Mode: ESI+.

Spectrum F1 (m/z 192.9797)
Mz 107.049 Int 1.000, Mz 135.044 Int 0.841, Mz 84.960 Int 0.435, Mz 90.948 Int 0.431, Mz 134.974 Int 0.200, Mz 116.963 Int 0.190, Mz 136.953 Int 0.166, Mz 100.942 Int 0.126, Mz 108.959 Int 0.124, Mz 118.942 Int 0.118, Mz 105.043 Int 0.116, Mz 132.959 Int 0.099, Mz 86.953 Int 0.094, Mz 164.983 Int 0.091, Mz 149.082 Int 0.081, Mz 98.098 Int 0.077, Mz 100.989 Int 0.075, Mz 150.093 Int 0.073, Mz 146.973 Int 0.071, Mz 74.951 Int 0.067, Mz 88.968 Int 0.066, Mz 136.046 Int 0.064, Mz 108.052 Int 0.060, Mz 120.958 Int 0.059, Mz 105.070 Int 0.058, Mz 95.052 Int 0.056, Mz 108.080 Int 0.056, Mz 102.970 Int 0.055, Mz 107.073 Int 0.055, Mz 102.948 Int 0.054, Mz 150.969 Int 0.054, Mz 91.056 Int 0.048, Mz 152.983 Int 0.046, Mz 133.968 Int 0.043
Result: Likely inorganic or metal-containing ion. This scan alone may not settle the call. tR 0.3 min.

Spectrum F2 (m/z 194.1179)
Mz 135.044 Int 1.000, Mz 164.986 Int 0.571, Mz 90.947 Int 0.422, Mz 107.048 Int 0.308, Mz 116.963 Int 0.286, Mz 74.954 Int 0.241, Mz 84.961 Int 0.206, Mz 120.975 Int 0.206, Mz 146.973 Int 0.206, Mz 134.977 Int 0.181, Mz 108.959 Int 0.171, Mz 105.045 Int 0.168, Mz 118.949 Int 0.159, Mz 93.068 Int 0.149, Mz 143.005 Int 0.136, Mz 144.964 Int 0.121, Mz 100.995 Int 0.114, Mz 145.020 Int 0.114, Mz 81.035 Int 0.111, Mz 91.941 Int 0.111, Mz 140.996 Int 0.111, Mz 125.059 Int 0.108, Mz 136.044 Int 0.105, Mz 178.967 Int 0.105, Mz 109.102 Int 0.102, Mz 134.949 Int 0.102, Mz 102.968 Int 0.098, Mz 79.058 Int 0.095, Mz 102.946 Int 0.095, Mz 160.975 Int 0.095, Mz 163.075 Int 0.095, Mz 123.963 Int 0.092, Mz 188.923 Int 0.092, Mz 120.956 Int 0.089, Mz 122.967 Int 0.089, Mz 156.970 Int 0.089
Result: Best ion formula, uncertain: C11H16NO2+. Some main peaks are unassigned, so the spectrum may be mixed. tR 0.3 min.

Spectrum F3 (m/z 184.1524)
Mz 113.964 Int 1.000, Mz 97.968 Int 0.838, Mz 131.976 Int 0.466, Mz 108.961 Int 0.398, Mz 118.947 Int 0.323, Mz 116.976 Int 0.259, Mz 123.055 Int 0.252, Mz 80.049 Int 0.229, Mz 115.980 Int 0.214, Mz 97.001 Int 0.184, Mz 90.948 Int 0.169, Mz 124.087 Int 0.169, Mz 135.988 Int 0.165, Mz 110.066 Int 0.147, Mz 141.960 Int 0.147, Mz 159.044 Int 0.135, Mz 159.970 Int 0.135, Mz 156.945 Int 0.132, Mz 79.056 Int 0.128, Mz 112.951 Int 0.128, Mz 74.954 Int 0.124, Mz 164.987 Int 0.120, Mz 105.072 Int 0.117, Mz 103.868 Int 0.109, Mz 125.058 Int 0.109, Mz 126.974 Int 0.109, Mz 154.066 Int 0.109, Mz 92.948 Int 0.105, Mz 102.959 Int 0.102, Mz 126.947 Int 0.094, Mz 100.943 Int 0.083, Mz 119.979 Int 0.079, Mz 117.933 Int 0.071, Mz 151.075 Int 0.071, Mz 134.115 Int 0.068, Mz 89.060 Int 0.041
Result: Likely inorganic or metal-containing ion. This scan alone may not settle the call. tR 0.4 min.

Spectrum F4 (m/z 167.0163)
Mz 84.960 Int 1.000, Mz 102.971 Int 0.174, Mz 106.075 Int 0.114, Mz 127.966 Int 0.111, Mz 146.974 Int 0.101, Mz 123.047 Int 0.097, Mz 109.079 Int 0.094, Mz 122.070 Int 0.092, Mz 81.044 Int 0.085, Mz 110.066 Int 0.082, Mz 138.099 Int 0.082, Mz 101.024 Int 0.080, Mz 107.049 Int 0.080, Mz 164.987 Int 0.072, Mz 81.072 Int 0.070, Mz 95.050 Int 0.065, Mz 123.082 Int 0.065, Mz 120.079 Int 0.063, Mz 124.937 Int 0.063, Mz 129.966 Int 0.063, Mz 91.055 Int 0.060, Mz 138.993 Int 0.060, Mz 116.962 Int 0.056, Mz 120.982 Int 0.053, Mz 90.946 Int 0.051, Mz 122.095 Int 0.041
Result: Likely inorganic or metal-containing ion. This scan alone may not settle the call. tR 0.5 min.

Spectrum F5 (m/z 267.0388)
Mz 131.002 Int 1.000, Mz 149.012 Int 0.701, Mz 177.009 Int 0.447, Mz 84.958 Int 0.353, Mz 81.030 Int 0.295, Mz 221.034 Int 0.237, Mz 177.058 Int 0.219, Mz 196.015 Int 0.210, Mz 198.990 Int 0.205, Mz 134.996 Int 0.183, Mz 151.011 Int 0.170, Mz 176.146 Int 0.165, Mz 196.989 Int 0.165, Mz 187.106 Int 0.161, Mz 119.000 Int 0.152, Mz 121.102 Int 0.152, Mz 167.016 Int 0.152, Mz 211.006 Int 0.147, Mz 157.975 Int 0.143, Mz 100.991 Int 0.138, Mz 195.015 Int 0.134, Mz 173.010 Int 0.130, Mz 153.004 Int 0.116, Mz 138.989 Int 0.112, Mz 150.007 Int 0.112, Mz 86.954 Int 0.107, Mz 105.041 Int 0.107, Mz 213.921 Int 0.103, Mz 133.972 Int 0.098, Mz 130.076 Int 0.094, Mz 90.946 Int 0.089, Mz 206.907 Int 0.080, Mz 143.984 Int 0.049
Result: Mass differences fit CH2O2 to 221.034, C5H8O4 to 134.996. Formula: undetermined. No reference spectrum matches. tR 0.9 min.

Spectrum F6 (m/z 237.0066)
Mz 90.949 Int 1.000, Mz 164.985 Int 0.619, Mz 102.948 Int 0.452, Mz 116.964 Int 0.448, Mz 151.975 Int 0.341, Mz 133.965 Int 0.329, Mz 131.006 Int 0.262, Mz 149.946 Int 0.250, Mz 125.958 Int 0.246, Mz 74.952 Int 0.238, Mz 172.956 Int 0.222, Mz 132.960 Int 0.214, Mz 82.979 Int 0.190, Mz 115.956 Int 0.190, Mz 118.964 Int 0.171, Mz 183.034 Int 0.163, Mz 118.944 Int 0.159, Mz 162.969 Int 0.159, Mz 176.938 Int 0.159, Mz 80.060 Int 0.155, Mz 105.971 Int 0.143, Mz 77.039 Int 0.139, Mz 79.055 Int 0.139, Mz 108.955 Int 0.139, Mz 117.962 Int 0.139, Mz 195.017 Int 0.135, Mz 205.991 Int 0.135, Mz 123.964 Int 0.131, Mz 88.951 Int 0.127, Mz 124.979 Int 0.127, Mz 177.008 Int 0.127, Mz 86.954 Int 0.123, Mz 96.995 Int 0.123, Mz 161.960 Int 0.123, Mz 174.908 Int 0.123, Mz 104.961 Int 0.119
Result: Mass differences fit C6H10O4 to 90.949, C6H10O5 to 74.952. Fragments with one fitting formula: 79.055 C6H7+, 77.039 C6H5+. Formula: undetermined. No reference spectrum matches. tR 1.6 min.

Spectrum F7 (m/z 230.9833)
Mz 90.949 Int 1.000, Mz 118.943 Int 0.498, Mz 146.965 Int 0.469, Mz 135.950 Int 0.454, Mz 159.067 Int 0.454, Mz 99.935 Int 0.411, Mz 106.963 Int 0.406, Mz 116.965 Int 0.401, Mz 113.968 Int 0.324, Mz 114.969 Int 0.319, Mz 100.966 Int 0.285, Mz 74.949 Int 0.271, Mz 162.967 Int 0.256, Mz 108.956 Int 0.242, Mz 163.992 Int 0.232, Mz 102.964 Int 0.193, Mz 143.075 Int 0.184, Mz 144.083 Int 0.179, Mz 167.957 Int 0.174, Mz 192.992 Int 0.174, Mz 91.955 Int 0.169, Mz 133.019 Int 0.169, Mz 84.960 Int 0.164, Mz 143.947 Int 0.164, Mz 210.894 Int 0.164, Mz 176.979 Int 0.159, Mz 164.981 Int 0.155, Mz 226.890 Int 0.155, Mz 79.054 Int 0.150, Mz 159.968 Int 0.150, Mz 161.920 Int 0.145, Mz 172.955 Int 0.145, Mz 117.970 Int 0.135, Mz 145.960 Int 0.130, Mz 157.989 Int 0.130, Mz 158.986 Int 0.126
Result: Likely inorganic or metal-containing ion. This scan alone may not settle the call. tR 1.9 min.

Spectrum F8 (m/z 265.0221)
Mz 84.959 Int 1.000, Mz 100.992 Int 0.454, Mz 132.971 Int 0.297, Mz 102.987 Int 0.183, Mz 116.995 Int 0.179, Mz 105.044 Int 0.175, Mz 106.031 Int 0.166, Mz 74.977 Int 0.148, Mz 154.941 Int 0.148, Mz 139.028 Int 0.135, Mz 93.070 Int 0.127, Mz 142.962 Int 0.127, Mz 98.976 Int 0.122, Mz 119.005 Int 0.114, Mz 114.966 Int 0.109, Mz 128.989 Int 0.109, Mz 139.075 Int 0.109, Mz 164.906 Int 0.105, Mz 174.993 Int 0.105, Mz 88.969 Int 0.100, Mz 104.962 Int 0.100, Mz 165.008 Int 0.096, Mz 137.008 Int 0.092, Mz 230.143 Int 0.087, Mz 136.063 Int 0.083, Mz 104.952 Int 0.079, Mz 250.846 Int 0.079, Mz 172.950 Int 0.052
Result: Mass differences fit C6H12O6 to 84.959. Formula: undetermined. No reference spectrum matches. tR 2.2 min.

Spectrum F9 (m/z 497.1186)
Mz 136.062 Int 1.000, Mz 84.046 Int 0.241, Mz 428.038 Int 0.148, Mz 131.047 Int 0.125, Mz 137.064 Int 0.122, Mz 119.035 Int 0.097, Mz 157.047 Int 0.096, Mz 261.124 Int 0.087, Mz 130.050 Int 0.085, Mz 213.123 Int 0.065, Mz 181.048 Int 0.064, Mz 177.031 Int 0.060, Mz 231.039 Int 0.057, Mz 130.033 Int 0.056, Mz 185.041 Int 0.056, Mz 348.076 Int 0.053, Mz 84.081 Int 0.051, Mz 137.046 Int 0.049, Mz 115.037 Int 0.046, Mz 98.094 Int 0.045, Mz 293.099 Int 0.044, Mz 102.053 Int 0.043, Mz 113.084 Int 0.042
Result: Best ion formula, uncertain: C18H22N6O9P+. tR 2.4 min.
Peak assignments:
- m/z 130.050 C5H8NO3+
- m/z 84.081 C5H10N+
- m/z 84.046 C4H6NO+
Candidates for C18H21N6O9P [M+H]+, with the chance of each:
- 2-Amino-3-hydroxy-4-methylbenzoyl-AMP, Cc1ccc(C(=O)OP(=O)(O)OCC2OC(n3cnc4c(N)ncnc43)C(O)C2O)c(N)c1O, p=43%
- Cc1ncc(COP(=O)(O)OC2C(CO)OC(n3cnc4c(N)ncnc43)C2O)c(C=O)c1O, p=4%
- something else, p=53%

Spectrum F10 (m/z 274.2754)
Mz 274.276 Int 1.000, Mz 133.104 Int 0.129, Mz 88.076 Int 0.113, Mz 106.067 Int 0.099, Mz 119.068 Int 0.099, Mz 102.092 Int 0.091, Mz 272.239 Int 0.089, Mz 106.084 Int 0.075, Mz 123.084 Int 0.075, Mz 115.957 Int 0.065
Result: Best ion formula, uncertain: C16H36NO2+. tR 3.0 min.

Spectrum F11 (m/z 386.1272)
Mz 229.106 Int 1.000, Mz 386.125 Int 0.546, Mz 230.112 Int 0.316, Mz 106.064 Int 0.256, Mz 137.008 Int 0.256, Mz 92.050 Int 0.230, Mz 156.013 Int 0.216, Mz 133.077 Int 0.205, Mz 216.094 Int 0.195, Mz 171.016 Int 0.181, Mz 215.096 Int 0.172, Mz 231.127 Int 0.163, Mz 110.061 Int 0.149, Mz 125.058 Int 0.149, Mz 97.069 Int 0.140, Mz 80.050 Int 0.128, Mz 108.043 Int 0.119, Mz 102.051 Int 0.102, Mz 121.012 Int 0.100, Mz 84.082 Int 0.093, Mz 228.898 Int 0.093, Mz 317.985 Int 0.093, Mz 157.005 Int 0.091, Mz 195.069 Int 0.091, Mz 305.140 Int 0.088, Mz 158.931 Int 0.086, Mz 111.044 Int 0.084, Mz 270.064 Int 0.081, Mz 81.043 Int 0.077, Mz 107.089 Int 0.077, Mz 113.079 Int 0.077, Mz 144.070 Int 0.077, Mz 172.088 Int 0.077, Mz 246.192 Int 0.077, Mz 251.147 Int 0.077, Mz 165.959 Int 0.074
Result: C18H20N5O3S+; most likely C18H19N5O3S as [M+H]+. No structure assigned. This scan alone may not settle the call. tR 3.1 min.
Peak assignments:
- m/z 386.125 precursor
- m/z 305.140 C18H17N4O+
- m/z 215.096 C8H15N4OS+
- m/z 195.069 C8H11N4S+
- m/z 172.088 C10H10N3+
- m/z 133.077 C8H9N2+
- m/z 121.012 C7H5S+
- m/z 111.044 C6H7O2+
- m/z 110.061 C6H8NO+
- m/z 106.064 C7H8N+
- m/z 92.050 C6H6N+
- m/z 84.082 C5H10N+
- m/z 80.050 C5H6N+

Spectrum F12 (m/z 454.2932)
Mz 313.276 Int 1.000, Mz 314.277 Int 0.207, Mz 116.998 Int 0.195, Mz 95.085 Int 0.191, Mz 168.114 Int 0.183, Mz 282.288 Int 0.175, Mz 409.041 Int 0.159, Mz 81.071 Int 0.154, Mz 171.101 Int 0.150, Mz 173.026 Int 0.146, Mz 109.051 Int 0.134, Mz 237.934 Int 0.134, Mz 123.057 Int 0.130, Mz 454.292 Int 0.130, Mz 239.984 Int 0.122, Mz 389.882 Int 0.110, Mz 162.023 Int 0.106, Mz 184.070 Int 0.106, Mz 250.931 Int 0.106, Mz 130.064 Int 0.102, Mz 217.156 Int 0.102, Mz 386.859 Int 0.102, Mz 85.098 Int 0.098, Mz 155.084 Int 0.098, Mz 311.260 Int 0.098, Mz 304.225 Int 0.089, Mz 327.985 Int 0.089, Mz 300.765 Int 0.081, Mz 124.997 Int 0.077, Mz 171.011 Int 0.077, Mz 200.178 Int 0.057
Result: Best ion formula, uncertain: C21H45NO7P+. Class: Glycerophospholipids. tR 3.5 min.
Peak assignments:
- m/z 454.292 precursor
- m/z 313.276 C19H37O3+
- m/z 311.260 C19H35O3+
- m/z 171.101 C9H15O3+
- m/z 155.084 C5H16O3P+
- m/z 130.064 C9H8N+
- m/z 109.051 C3H9O4+
- m/z 95.085 C7H11+
- m/z 81.071 C6H9+

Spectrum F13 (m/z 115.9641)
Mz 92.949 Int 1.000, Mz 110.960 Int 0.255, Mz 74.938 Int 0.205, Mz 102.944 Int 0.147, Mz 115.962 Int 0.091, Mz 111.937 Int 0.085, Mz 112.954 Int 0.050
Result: Likely inorganic or metal-containing ion. tR 3.5 min.

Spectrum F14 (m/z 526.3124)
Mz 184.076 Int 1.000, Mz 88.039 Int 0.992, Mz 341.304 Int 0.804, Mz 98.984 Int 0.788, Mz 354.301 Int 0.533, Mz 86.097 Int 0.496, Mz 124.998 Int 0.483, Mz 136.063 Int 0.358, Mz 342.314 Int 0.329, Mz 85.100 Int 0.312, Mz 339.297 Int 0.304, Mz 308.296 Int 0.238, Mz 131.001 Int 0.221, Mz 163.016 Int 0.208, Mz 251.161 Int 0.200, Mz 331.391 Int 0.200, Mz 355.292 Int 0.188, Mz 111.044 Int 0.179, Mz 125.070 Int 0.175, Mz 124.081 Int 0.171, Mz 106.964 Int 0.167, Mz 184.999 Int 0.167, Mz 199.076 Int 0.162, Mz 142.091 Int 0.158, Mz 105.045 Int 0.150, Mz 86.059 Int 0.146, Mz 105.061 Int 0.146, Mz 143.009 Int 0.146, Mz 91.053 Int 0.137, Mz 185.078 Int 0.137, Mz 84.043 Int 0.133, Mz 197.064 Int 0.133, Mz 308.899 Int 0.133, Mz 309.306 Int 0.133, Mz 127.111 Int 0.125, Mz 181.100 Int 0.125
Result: Tentatively the lipid LPS 18:0 (C24H48NO9P, [M+H]+). This scan alone may not settle the call. tR 3.6 min.
Peak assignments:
- m/z 354.301 C21H40NO3+
- m/z 341.304 C21H41O3+
- m/z 308.296 C20H38NO+
- m/z 199.076 C13H11O2+
- m/z 184.999 C7H6O4P+
- m/z 184.076 C12H10NO+
- m/z 143.009 C2H8O5P+
- m/z 127.111 C8H15O+
- m/z 124.998 C2H6O4P+
- m/z 111.044 C6H7O2+
- m/z 98.984 H4O4P+
- m/z 91.053 C7H7+
- m/z 88.039 C3H6NO2+
- m/z 86.097 C5H12N+
- m/z 86.059 C4H8NO+
- m/z 85.100 C6H13+
- m/z 84.043 C4H6NO+

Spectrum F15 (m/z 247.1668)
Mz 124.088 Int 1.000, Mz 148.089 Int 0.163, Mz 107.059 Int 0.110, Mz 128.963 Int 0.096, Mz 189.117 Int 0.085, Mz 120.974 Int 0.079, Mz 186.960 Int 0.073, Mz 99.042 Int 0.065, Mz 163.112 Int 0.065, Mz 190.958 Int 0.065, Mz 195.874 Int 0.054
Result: The ion at 124.088 would be the monomer if this is a proton-bound dimer. Formula: undetermined. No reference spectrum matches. tR 3.7 min.

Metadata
Acquired on: maXis
Sample: run type: blank
Study: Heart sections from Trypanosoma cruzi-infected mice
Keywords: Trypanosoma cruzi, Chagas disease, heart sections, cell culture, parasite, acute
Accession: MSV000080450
